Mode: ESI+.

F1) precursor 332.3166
# ++++ [>60%]
284.2946 [C18H38NO+ loss of CH4O2]
# +++ [25-60%]
285.2975
# ++ [5-25%]
332.3160 [C19H42NO3+ precursor], 118.0819, 122.0756, 314.3062 [C19H40NO2+ loss of H2O], 149.0681, 95.0830, 120.0863, 330.3627, 119.0872, 132.0165, 243.1827, 267.2277, 136.9286, 104.0667, 176.1102, 180.8959, 266.2894, 89.0779, 270.2714, 88.0724
Annotation: Ion formula probably C19H42NO3+. Confidence 0.85. tR 407 s.

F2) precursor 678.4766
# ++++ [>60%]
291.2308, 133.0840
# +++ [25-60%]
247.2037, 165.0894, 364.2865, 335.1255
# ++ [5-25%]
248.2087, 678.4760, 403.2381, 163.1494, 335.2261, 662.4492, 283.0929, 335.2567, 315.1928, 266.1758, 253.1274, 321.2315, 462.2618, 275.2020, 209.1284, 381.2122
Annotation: Ion formula probably C35H68NO11+. tR 444 s.

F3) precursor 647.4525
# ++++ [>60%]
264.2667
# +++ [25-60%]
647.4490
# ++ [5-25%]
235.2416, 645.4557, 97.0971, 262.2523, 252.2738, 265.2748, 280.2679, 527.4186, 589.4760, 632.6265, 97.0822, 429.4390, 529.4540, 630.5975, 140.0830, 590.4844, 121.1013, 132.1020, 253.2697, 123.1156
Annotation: By mass alone: 121.1013 C9H13+. tR 643 s.

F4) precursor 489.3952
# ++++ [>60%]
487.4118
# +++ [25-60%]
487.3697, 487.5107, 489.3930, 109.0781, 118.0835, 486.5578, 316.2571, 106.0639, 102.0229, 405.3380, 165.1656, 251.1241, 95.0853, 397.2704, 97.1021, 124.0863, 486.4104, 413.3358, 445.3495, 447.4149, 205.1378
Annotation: By mass alone: 124.0863 C6H10N3+, 97.1021 C7H13+, 95.0853 C7H11+. tR 675 s.

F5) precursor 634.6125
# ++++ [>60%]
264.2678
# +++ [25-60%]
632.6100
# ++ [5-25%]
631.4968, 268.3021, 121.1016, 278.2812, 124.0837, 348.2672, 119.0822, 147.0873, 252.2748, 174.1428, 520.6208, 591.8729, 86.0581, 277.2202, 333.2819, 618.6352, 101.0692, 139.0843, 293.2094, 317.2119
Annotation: A weak lead: Cer 41:1;O3, C41H81NO4, [M+H-H2O]+. Some main peaks are unassigned, so the spectrum may be mixed. tR 780 s.

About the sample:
Study organism: Pseudomonas aeruginosa group
MS platform: maXis
Study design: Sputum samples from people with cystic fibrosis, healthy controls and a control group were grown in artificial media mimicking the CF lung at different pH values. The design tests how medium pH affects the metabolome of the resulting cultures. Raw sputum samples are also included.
Sample metadata: setting: pH 5; health: cystic fibrosis; material: sputum culture in artificial CF medium
Project: WinCF pH Experiments
Keywords: cystic fibrosis
Accession: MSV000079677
